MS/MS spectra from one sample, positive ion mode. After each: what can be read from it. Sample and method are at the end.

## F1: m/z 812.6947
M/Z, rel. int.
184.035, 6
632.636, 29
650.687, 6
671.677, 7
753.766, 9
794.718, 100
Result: Tentative composition C48H94NO8+. Much of the strong signal is not assigned to this ion. tR 1458 s.

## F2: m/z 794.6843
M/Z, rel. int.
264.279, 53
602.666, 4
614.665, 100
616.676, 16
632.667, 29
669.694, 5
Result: Ion formula C48H92NO7+; adduct and structure open. This scan alone may not settle the call. tR 1458 s.

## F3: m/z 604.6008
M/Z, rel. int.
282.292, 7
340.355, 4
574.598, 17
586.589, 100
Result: Tentative composition C40H78NO2+. (p = 0.76). tR 1460 s.
Peaks: 586.589: C40H76NO+

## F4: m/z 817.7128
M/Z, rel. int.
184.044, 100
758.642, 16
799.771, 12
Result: Likely formula C47H97N2O6P ([M+H]+, ion C47H98N2O6P+). This scan alone may not settle the call. (p = 0.83). tR 1461 s.
Peaks: 758.642: C44H89NO6P+

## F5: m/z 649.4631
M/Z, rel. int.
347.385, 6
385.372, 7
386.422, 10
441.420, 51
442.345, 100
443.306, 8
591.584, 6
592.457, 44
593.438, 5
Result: Ion formula C42H64O3P+; adduct and structure open. The selected precursor is its M+2 isotope peak. tR 1471 s.

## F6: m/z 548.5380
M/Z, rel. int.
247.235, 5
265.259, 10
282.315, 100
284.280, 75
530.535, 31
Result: Tentative composition C36H70NO2+. tR 1473 s.

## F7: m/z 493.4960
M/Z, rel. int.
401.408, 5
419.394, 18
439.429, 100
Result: Tentative composition C33H65O2+. This scan alone may not settle the call. Much of the strong signal is not assigned to this ion. tR 1476 s.

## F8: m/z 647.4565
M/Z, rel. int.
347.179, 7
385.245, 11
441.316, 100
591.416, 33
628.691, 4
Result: Ion formula C42H64O3P+; adduct and structure open. This scan alone may not settle the call. tR 1477 s.

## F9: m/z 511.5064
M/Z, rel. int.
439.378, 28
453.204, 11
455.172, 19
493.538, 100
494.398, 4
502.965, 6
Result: Tentative composition C33H67O3+. This scan alone may not settle the call. tR 1479 s.

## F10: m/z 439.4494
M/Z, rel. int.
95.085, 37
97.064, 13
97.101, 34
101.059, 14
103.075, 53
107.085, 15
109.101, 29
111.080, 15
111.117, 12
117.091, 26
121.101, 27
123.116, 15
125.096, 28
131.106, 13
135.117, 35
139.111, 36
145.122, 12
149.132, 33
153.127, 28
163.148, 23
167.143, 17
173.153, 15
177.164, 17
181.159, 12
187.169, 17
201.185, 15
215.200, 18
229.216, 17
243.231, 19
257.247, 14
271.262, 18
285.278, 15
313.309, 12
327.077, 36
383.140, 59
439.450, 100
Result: Likely formula C29H58O2 ([M+H]+, ion C29H59O2+). (p = 0.95). tR 1479 s.
Peaks: 95.085: C7H11+; 97.064: C6H9O+; 97.101: C7H13+; 101.059: C5H9O2+; 103.075: C5H11O2+; 107.085: C8H11+; 109.101: C8H13+; 111.080: C7H11O+; 111.117: C8H15+; 117.091: C6H13O2+; 121.101: C9H13+; 123.116: C9H15+; 125.096: C8H13O+; 131.106: C7H15O2+; 135.117: C10H15+; 139.111: C9H15O+; 145.122: C8H17O2+; 149.132: C11H17+; 153.127: C10H17O+; 163.148: C12H19+; 167.143: C11H19O+; 173.153: C10H21O2+; 177.164: C13H21+; 181.159: C12H21O+; 187.169: C11H23O2+; 201.185: C12H25O2+; 215.200: C13H27O2+; 229.216: C14H29O2+; 243.231: C15H31O2+; 257.247: C16H33O2+; 271.262: C17H35O2+; 285.278: C18H37O2+; 313.309: C20H41O2+; 439.450: precursor
Candidates for C29H58O2 [M+H]+, with the chance of each: Methyl octacosanoate, CCCCCCCCCCCCCCCCCCCCCCCCCCCC(=O)OC 0.24; ethyl heptacosanoate, CCCCCCCCCCCCCCCCCCCCCCCCCCC(=O)OCC 0.04; pentyl tetracosanoate, CCCCCCCCCCCCCCCCCCCCCCCC(=O)OCCCCC 0.04; something else 0.68

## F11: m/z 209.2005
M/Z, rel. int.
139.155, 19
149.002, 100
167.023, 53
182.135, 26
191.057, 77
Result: Ion formula C13H25N2+; adduct and structure open. This scan alone may not settle the call. Much of the strong signal is not assigned to this ion. tR 1484 s.

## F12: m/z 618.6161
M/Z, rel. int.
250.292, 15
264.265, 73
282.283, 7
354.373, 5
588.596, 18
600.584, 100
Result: Ion formula C41H80NO2+; adduct and structure open. This scan alone may not settle the call. Much of the strong signal is not assigned to this ion. tR 1486 s.

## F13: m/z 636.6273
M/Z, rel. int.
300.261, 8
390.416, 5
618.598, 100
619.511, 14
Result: Tentative composition C41H82NO3+. This scan alone may not settle the call. tR 1489 s.

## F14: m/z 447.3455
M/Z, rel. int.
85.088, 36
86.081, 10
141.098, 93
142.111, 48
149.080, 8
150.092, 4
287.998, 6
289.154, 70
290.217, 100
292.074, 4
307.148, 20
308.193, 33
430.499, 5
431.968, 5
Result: Tentative composition C28H47O4+. This scan alone may not settle the call. Much of the strong signal is not assigned to this ion. tR 1492 s.

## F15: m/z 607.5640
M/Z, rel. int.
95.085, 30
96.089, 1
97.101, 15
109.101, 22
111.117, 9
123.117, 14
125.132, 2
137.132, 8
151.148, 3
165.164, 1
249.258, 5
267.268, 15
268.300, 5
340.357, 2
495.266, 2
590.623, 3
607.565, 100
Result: Ion formula C39H75O4+; adduct and structure open. (p = 1.00). tR 1493 s.
Peaks: 95.085: C7H11+; 97.101: C7H13+; 109.101: C8H13+; 111.117: C8H15+; 123.117: C9H15+; 125.132: C9H17+; 137.132: C10H17+; 151.148: C11H19+; 165.164: C12H21+; 249.258: C18H33+; 267.268: C18H35O+; 607.565: precursor

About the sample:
Source: Homo sapiens
Preparation in this study: Modified Folch chloroform/methanol extraction of 25 µL plasma; reversed-phase CSH C18 LC with positive ESI on an LTQ Orbitrap Velos; Agilent 6560 IM-QTOF also used.
Sample: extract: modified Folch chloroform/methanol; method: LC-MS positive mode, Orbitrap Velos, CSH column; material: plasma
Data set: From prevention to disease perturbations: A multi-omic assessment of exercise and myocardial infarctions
